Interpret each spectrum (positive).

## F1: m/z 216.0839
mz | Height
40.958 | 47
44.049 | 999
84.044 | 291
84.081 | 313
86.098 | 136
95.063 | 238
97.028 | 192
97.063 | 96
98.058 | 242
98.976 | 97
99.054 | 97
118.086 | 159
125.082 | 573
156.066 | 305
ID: Neutral losses: C5H8O4 to 84.044. Low-mass fragments fit 118.086 C5H12NO2+, 86.098 C5H12N+, 84.081 C5H10N+, 44.049 C2H6N+. Commonly read as 84.081 (lysine or pipecolate immonium), though other structures fit. Formula candidates: C9H14NO5+ (80% of fragment height). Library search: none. RT 374 s.

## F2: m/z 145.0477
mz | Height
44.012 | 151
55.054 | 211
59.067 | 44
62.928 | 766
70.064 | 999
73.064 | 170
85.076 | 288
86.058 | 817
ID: Low-mass fragments fit 55.054 C4H7+. No formula scored well. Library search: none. RT 374 s.

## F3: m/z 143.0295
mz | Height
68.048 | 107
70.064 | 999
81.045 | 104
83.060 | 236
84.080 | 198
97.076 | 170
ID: Low-mass fragments fit 81.045 C4H5N2+. No formula scored well. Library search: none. RT 374 s.

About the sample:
Study design: Metabolites in vinegar were profiled by UPLC-QTOF-MS.
Preparation in this study: UPLC-QTOF-MS of vinegar, positive mode.
Run type: pooled QC
Method: positive mode UPLC-QTOF
Data set: Analysis of metabolites in vinegar using UPLC-Qtof-MS
